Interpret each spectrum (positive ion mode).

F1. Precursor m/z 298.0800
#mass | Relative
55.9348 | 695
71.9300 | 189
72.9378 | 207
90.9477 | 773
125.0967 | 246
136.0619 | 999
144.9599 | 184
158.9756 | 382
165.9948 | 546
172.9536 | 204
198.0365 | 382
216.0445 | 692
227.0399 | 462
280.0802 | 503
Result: No confident match or formula. It comes off at 58 s.

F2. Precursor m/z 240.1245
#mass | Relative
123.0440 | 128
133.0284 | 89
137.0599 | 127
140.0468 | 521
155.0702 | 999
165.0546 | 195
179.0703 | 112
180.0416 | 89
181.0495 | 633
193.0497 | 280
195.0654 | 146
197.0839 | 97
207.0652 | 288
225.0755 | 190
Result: Losses from the precursor: C2H7N to 195.0654. Formula candidates: C12H18NO4+ 0.23. It comes off at 71 s.

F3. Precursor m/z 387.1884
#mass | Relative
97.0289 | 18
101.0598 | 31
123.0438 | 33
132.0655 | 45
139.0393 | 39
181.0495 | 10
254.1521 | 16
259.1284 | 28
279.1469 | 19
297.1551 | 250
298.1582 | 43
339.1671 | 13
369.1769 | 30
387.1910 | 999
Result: Losses from the precursor: H2O to 369.1769. Low-mass fragments fit 132.0655 C5H10NO3+. Formula candidates: C16H27N4O7+ 0.19. It comes off at 92 s.

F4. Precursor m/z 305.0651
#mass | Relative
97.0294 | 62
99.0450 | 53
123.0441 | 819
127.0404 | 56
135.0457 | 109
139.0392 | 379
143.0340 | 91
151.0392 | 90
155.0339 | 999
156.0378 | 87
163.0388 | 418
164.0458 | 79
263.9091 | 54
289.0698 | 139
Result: Low-mass fragments fit 99.0450 C5H7O2+, 97.0294 C5H5O2+. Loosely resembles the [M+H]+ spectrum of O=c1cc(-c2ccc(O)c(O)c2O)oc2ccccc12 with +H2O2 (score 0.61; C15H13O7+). It comes off at 92 s.

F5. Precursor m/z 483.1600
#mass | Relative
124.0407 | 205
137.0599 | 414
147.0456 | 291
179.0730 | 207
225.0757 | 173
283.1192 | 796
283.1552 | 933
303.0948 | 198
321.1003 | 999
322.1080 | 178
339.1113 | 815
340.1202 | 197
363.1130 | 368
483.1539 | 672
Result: Losses from the precursor: C6H12O6 to 303.0948. It comes off at 93 s.

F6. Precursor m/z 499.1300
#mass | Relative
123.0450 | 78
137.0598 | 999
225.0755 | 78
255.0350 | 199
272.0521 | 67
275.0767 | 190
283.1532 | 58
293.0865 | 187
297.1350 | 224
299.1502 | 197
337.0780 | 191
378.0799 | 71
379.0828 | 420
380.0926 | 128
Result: Losses from the precursor: C6H10O5 to 337.0780. Low-mass fragments fit 123.0450 C7H7O2+. Formula candidates: C22H27O11S+ 0.09. It comes off at 94 s.

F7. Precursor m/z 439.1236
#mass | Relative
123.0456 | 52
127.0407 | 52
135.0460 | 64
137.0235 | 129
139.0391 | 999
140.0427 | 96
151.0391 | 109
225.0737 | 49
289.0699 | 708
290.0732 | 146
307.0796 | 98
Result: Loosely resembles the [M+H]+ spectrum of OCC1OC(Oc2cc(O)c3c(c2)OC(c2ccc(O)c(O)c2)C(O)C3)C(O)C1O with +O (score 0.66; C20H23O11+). It comes off at 95 s.

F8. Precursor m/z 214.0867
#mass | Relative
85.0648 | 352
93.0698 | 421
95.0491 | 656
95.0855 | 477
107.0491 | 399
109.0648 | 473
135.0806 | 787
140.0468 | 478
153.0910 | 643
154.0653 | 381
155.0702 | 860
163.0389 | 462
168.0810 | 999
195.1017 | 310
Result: Ion formula probably C13H12NO2+. Another ion of the same compound would help confirm this. It comes off at 96 s.

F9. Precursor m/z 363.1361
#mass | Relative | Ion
85.0292 | 45 | C4H5O2+
123.0440 | 138 | 
133.0665 | 73 | C6H10FO2+
137.0598 | 112 | 
165.0931 | 65 | C7H14FO3+
167.0704 | 999 | 
168.0738 | 118 | 
181.0496 | 931 | 
182.0533 | 113 | 
183.0659 | 88 | 
183.1044 | 45 | 
193.0497 | 58 | 
232.1190 | 124 | 
Result: Ion formula probably C18H20FN2O5+. Class: Benzene and substituted derivatives. (p = 0.51). It comes off at 96 s.

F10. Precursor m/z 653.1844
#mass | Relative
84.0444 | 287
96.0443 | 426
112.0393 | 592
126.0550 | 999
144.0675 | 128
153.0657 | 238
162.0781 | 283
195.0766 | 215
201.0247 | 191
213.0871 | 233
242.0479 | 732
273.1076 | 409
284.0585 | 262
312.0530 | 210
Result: Low-mass fragments fit 112.0393 C5H6NO2+, 84.0444 C4H6NO+. Commonly read as 84.0444 (glutamate or glutamine fragment), though other structures fit. It comes off at 96 s.

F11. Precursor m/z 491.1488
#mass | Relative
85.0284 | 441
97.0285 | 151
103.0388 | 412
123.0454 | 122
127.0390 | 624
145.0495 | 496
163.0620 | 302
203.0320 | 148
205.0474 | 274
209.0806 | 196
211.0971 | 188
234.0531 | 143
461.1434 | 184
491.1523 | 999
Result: Low-mass fragments fit 103.0388 C4H7O3+, 85.0284 C4H5O2+. It comes off at 120 s.

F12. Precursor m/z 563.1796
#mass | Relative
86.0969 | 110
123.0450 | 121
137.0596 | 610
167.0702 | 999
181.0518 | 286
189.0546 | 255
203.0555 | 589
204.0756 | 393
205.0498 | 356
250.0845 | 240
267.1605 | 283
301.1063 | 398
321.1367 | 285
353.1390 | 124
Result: Low-mass fragments fit 123.0450 C7H7O2+, 86.0969 C5H12N+. It comes off at 134 s.

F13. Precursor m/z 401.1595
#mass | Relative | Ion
67.0545 | 175 | C5H7+
107.0491 | 84 | C7H7O+
109.1012 | 436 | C8H13+
155.0103 | 145 | 
155.1084 | 93 | 
167.0700 | 387 | C9H11O3+
173.1172 | 150 | C9H17O3+
217.0882 | 150 | 
229.1430 | 999 | 
230.1464 | 193 | 
315.0851 | 264 | C17H15O6+ (loss of C5H10O)
330.1089 | 424 | 
331.1132 | 149 | 
383.1481 | 241 | C22H23O6+ (loss of H2O)
Result: Ion formula probably C22H25O7+. (p = 0.80). It comes off at 134 s.
Candidates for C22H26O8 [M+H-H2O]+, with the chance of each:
syringaresinol, COc1cc(C2OCC3C(c4cc(OC)c(O)c(OC)c4)OCC23)cc(OC)c1O, p=30%
other, p=70%

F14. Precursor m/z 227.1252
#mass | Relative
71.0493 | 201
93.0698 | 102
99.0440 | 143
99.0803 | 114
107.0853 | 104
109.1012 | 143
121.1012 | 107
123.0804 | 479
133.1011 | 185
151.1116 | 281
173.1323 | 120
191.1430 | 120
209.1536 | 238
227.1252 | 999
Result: Not annotated. It comes off at 137 s.

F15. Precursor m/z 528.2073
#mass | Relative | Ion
155.0701 | 40 | C8H11O3+
181.0494 | 999 | C9H9O4+
182.0528 | 112 | 
199.0601 | 82 | C9H11O5+
267.1559 | 113 | 
325.0907 | 60 | C15H17O8+
343.1019 | 51 | C15H19O9+
Result: Ion C24H34NO12+, likely [M+NH4]+ of C24H30O12; structure open. Class: Tannins. A better scan would help confirm this. (p = 0.91). It comes off at 152 s.

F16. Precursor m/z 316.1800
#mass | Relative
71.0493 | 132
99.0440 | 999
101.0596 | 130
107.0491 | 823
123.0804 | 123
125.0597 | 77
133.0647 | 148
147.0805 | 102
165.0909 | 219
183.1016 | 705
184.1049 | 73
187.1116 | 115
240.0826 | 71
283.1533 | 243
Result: Unknown. It comes off at 157 s.

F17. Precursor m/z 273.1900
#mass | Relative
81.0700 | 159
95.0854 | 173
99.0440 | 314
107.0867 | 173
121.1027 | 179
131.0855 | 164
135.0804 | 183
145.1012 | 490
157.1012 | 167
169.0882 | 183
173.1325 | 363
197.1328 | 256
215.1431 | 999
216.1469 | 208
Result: Low-mass fragments fit 95.0854 C7H11+, 81.0700 C6H9+. It comes off at 190 s.

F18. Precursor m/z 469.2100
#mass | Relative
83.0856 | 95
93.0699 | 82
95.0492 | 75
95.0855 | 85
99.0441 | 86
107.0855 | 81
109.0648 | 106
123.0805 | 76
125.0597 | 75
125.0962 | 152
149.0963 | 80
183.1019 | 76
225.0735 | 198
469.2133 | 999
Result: Low-mass fragments fit 107.0855 C8H11+, 95.0855 C7H11+, 93.0699 C7H9+, 83.0856 C6H11+. It comes off at 202 s.

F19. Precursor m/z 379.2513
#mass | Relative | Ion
93.0699 | 568 | C7H9+
95.0855 | 782 | C7H11+
99.0440 | 698 | C5H7O2+
107.0855 | 801 | C8H11+
109.0648 | 543 | C7H9O+
109.1012 | 493 | C8H13+
123.0804 | 518 | 
125.0962 | 999 | 
127.1119 | 567 | C8H15O+
135.0805 | 562 | 
149.0962 | 508 | 
153.0910 | 536 | C9H13O2+
155.1088 | 482 | 
379.2520 | 686 | C22H35O5+ (precursor)
Result: Ion C22H35O5+, likely [M+H]+ of C22H34O5; structure open. A better scan would help confirm this. (p = 0.72). It comes off at 211 s.

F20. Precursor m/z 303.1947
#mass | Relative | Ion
81.0700 | 94 | C6H9+
95.0854 | 135 | C7H11+
97.0647 | 85 | C6H9O+
99.0803 | 71 | C6H11O+
107.0856 | 95 | C8H11+
127.1117 | 93 | C8H15O+
137.0599 | 160 | C8H9O2+
155.1067 | 100 | C9H15O2+
165.1274 | 149 | C11H17O+
251.2002 | 301 | 
267.1755 | 89 | C19H23O+ (loss of 2 H2O)
269.2114 | 164 | 
285.1846 | 84 | C19H25O2+ (loss of H2O)
303.1943 | 999 | C19H27O3+ (precursor)
Result: The ion is C19H27O3+. (p = 1.00). It comes off at 214 s.

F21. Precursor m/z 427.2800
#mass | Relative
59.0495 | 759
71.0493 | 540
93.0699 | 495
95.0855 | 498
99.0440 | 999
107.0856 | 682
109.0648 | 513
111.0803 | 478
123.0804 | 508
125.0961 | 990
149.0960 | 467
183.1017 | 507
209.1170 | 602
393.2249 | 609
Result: Low-mass fragments fit 107.0856 C8H11+, 95.0855 C7H11+, 93.0699 C7H9+, 59.0495 C3H7O+. Formula candidates: C22H39N2O6+ 0.12. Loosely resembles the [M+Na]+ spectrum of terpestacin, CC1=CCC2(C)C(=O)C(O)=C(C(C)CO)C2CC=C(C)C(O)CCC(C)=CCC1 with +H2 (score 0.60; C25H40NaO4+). It comes off at 230 s.

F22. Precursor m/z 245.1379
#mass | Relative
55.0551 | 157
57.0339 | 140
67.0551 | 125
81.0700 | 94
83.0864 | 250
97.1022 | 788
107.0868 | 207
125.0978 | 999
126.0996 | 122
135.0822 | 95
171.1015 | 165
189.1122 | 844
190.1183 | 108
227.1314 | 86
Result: Losses from the precursor: C6H10O5 to 83.0864. Low-mass fragments fit 107.0868 C8H11+, 97.1022 C7H13+, 83.0864 C6H11+, 81.0700 C6H9+, 67.0551 C5H7+, 57.0339 C3H5O+, 55.0551 C4H7+. It comes off at 232 s.

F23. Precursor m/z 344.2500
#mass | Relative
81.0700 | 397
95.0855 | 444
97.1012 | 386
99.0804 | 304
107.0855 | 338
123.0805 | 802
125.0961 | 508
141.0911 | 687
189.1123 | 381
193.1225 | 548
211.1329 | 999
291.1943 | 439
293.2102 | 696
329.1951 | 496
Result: Low-mass fragments fit 107.0855 C8H11+, 97.1012 C7H13+, 95.0855 C7H11+, 81.0700 C6H9+. It comes off at 240 s.

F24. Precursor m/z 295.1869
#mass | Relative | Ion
81.0699 | 151 | C6H9+
93.0698 | 130 | C7H9+
95.0854 | 207 | C7H11+
99.0803 | 135 | C6H11O+
107.0854 | 134 | C8H11+
121.1011 | 201 | 
125.0597 | 270 | C7H9O2+
127.1117 | 230 | C8H15O+
135.1169 | 134 | C10H15+
163.1115 | 188 | C11H15O+
191.1065 | 164 | C12H15O2+
209.1171 | 999 | C12H17O3+ (loss of C5H10O)
210.1204 | 169 | 
277.2194 | 155 | 
Result: Ion formula probably C17H27O4+. (p = 0.59). It comes off at 257 s.

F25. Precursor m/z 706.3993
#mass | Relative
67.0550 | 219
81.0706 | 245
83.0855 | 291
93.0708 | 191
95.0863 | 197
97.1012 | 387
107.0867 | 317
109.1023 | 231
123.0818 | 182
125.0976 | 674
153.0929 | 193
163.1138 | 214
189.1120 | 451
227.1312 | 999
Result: Low-mass fragments fit 109.1023 C8H13+, 107.0867 C8H11+, 97.1012 C7H13+, 95.0863 C7H11+, 93.0708 C7H9+, 83.0855 C6H11+, 81.0706 C6H9+, 67.0550 C5H7+. It comes off at 269 s.

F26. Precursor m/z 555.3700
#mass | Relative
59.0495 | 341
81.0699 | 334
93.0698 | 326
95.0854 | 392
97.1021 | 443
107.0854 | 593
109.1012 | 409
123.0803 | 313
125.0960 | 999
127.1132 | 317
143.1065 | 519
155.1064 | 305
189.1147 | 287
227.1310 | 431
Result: Low-mass fragments fit 109.1012 C8H13+, 107.0854 C8H11+, 97.1021 C7H13+, 95.0854 C7H11+, 93.0698 C7H9+, 81.0699 C6H9+, 59.0495 C3H7O+. It comes off at 279 s.

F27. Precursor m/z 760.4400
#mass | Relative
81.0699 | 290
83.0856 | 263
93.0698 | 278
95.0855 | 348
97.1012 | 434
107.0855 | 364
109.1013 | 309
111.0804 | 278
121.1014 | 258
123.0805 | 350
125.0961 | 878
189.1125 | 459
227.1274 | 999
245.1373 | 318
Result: Low-mass fragments fit 109.1013 C8H13+, 107.0855 C8H11+, 97.1012 C7H13+, 95.0855 C7H11+, 93.0698 C7H9+, 83.0856 C6H11+, 81.0699 C6H9+. It comes off at 292 s.

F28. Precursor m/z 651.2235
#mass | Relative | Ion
89.0597 | 125 | 
95.0855 | 113 | C7H11+
97.1012 | 155 | C7H13+
107.0855 | 149 | C8H11+
109.1011 | 120 | C8H13+
125.0962 | 270 | 
133.1013 | 124 | C10H13+
211.0942 | 194 | C9H16NaO4+
227.1274 | 203 | C12H19O4+
237.1093 | 116 | C11H18NaO4+
253.1428 | 161 | 
337.1038 | 999 | 
338.1072 | 232 | 
463.2382 | 145 | 
Result: The ion is C36H36NaO10+. A better scan would help confirm this. (p = 0.93). It comes off at 297 s.

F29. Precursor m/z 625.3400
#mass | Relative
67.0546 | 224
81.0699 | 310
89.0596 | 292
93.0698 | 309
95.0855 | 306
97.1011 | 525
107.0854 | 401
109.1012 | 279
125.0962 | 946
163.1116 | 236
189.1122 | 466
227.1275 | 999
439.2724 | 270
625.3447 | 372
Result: Low-mass fragments fit 109.1012 C8H13+, 107.0854 C8H11+, 97.1011 C7H13+, 95.0855 C7H11+, 93.0698 C7H9+, 89.0596 C4H9O2+, 81.0699 C6H9+, 67.0546 C5H7+. Commonly read as 89.0596 (polyethylene glycol unit), though other structures fit. It comes off at 299 s.

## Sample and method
Sample origin: Homo sapiens
Mass spectrometer: Q Exactive
Preparation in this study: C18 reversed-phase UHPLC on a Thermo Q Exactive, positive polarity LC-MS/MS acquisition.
Material: feces
Method: C18 RP-UHPLC, positive mode, Q Exactive
Study: ONR HumanStudy
